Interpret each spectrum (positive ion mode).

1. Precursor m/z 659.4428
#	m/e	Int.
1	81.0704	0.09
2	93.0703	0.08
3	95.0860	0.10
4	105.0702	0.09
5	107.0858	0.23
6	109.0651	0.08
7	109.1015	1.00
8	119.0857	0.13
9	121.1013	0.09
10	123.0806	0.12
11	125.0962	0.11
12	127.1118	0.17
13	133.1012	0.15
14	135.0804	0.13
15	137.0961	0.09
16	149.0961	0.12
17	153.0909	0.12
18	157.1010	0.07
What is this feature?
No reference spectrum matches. Tentative formulas, best first: C39H64O6P+ (score 0.54, explains 100%). The first would be C39H63O6P as [M+H]+. Assuming C39H64O6P+: peaks explained: 157.1010 C12H13+, 153.0909 C9H13O2+, 149.0961 C10H13O+, 137.0961 C9H13O+, 135.0804 C9H11O+, 133.1012 C10H13+, 127.1118 C8H15O+, 125.0962 C8H13O+, 123.0806 C8H11O+, 121.1013 C9H13+, 119.0857 C9H11+, 109.1015 C8H13+, 109.0651 C7H9O+, 107.0858 C8H11+, 105.0702 C8H9+, 95.0860 C7H11+, 93.0703 C7H9+, 81.0704 C6H9+. RT = 837 s

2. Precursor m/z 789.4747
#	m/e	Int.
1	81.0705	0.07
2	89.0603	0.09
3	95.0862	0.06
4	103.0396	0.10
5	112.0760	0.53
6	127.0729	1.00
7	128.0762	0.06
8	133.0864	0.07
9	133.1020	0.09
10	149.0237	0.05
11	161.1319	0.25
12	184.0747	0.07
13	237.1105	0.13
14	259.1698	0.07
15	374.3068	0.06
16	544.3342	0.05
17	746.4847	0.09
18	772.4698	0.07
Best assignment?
Best ion formula, uncertain: C44H69O12+. A better scan would help confirm this. Much of the strong signal is not assigned to this ion. RT = 834 s

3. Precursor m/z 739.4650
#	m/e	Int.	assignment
1	81.0705	0.17	C6H9+
2	93.0703	0.19	C7H9+
3	95.0861	0.24	C7H11+
4	107.0859	0.55	C8H11+
5	109.0653	0.17	C7H9O+
6	111.0807	0.22	C7H11O+
7	123.0807	0.34	C8H11O+
8	125.0962	0.32	C8H13O+
9	135.0805	0.29	C9H11O+
10	139.1117	0.19	C9H15O+
11	153.0910	0.38	C9H13O2+
12	155.0702	0.61	C8H11O3+
13	181.0860	0.20	C10H13O3+
14	267.1591	0.19	C15H23O4+
15	279.1591	1.00	C16H23O4+
16	421.2575	0.21
17	475.3048	0.24
18	671.4182	0.16	C39H59O9+ loss of CH8O3
What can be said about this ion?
Ion C40H67O12+, likely [M+H]+ of C40H66O12; structure open. (p = 0.77). RT = 836 s

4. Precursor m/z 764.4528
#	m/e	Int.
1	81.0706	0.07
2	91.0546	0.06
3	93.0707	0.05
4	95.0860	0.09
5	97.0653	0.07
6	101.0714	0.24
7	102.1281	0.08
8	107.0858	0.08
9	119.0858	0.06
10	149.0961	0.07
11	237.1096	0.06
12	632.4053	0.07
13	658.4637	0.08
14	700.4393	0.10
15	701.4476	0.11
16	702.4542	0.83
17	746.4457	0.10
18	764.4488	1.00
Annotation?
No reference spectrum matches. No formula scored well. Mass differences fit H2O to 746.4457, CH2O2 + H2O to 700.4393. Small ions: 149.0961 C10H13O+, 119.0858 C9H11+, 107.0858 C8H11+, 102.1281 C6H16N+, 101.0714 C4H9N2O+, 97.0653 C6H9O+, 95.0860 C7H11+, 91.0546 C7H7+, 81.0706 C6H9+. RT = 843 s

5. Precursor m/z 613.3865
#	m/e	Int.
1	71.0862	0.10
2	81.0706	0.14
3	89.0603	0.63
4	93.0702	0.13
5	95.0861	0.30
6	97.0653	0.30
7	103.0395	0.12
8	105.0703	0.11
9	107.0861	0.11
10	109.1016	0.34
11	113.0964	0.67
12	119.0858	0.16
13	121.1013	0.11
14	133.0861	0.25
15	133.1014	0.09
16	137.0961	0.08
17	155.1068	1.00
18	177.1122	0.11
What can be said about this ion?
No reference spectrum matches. Tentative formulas, best first: C33H58O8P+ (score 0.58, explains 100%). The first would be C33H57O8P as [M+H]+. Assuming C33H58O8P+: assigned ions: 155.1068 C9H15O2+, 137.0961 C9H13O+, 133.1014 C10H13+, 121.1013 C9H13+, 119.0858 C9H11+, 113.0964 C7H13O+, 109.1016 C8H13+, 107.0861 C8H11+, 105.0703 C8H9+, 103.0395 C4H7O3+, 97.0653 C6H9O+, 95.0861 C7H11+, 93.0702 C7H9+, 81.0706 C6H9+, 71.0862 C5H11+. RT = 840 s

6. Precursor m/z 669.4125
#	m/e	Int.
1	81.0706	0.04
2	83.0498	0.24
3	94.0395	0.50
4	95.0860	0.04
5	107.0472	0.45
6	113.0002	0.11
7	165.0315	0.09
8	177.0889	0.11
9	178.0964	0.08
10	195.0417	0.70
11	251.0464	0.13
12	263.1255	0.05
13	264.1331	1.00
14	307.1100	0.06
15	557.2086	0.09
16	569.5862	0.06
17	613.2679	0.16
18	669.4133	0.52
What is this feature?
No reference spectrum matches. Tentative formulas, best first: C41H58NaO6+ (score 0.09, explains 80%). Small ions: 83.0498 C5H7O+. RT = 843 s

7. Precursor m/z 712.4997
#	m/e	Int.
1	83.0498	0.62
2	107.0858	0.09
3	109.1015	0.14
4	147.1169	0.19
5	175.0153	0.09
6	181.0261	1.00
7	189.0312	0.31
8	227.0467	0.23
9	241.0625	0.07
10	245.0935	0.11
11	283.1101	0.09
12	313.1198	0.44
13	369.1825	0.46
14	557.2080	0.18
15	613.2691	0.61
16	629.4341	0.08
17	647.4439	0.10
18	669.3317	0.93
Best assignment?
Ion formula C39H70NO10+; adduct and structure open. A better scan would help confirm this. Much of the strong signal is not assigned to this ion. RT = 834 s

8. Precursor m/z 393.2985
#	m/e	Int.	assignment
1	71.0863	0.05	C5H11+
2	81.0705	0.25	C6H9+
3	83.0861	0.13	C6H11+
4	93.0704	0.09	C7H9+
5	95.0862	0.24	C7H11+
6	97.1017	0.07	C7H13+
7	105.0702	0.05	C8H9+
8	107.0859	0.12	C8H11+
9	109.1016	0.25	C8H13+
10	111.1172	0.05	C8H15+
11	119.0859	0.05	C9H11+
12	121.1014	0.13	C9H13+
13	123.1171	0.15	C9H15+
14	133.1014	0.07	C10H13+
15	135.1169	0.11	C10H15+
16	137.1325	0.06	C10H17+
17	149.1329	0.05	C11H17+
18	393.2964	1.00	C22H42NaO4+ precursor
What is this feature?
Best ion formula, uncertain: C22H42NaO4+. (p = 0.59). RT = 833 s

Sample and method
Organism listed for the study: Streptomyces
Acquired on: Q Exactive
Extract: methanol
Dataset: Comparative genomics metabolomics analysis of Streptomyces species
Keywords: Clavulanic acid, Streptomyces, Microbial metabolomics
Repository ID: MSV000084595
